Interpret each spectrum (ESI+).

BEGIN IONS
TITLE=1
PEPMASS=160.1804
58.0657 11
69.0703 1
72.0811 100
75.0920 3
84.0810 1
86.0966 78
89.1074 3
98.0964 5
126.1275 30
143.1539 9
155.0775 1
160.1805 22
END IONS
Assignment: Ion formula probably C8H22N3+. The call may need more than this one scan. Retention 43 s.
Fragment ions: 58.0657 C3H8N+; 72.0811 C4H10N+ loss of C4H12N2; 86.0966 C5H12N+ loss of C3H10N2; 143.1539 C8H19N2+ loss of NH3; 160.1805 C8H22N3+ precursor

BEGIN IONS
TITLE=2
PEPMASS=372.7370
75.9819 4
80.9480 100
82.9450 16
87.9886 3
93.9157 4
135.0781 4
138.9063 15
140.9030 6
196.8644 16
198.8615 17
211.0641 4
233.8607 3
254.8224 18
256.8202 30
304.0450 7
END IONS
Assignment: Likely inorganic or metal-containing ion. Retention 45 s.

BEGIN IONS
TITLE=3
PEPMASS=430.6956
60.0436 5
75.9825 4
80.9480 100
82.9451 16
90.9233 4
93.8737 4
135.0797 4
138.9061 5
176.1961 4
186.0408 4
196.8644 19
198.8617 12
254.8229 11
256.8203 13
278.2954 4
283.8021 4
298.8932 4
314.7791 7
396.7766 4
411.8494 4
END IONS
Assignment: Likely inorganic or metal-containing ion. Retention 45 s.

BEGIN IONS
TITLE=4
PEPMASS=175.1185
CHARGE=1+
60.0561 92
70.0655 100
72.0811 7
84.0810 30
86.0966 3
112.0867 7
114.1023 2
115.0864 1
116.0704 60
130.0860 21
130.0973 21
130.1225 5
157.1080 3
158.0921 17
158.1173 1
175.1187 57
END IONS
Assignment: Tentatively Arginine, NC(N)=NCCCC(N)C(=O)O (C6H14N4O2, [M+H]+). Likely class: Carboxylic acids and derivatives. Retention 46 s.
Fragment ions: 70.0655 C4H8N+; 72.0811 C4H10N+; 84.0810 C5H10N+ loss of CH5N3O2; 112.0867 C5H10N3+ loss of CH5NO2; 116.0704 C5H10NO2+ loss of CH5N3; 130.0973 C5H12N3O+ loss of CH3NO; 158.0921 C6H12N3O2+ loss of NH3; 175.1187 C6H15N4O2+ precursor
Chance of each structure for C6H14N4O2 [M+H]+: 0.68 Arginine, NC(N)=NCCCC(N)C(=O)O; 0.32 none of these

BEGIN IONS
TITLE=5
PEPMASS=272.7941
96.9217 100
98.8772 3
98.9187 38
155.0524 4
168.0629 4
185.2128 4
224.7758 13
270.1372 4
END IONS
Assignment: Likely inorganic or metal-containing ion. Retention 47 s.

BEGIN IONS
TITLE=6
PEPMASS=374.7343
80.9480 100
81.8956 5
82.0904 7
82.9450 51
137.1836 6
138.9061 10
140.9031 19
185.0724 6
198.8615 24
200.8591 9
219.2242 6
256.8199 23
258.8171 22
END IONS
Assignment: Likely inorganic or metal-containing ion. Retention 47 s.

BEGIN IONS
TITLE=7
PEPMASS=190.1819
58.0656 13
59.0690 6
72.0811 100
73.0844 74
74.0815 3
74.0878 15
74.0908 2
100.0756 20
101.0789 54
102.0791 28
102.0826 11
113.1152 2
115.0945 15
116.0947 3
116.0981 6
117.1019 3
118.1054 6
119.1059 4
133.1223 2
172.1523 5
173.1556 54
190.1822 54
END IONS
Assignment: Ion formula C9H22N3O+; adduct and structure open. What was isolated is the M+2 isotope of that ion. Retention 48 s.

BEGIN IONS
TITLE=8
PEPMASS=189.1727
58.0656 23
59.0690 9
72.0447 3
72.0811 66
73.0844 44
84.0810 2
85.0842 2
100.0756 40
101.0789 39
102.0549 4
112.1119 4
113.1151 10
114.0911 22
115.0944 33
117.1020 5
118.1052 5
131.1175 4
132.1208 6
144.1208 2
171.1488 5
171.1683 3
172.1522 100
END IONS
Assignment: By mass alone: 114.0911 C6H12NO+, 100.0756 C5H10NO+, 72.0811 C4H10N+. Retention 49 s.

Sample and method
Study design: Untargeted comparative metabolomics of C. elegans wild type and hacl-1 alpha-oxidation mutants, including citronellic acid supplementation and cyclopropane-lipid-deficient bacterial diet. These runs are pooled samples used for MS/MS acquisition.
This injection: method: positive ionization, MS/MS, C18 HPLC-HRMS; run type: pooled QC
Dataset: Comparative metabolomics with Metaboseek reveals functions of peroxisomal alpha-oxidation in C. elegans
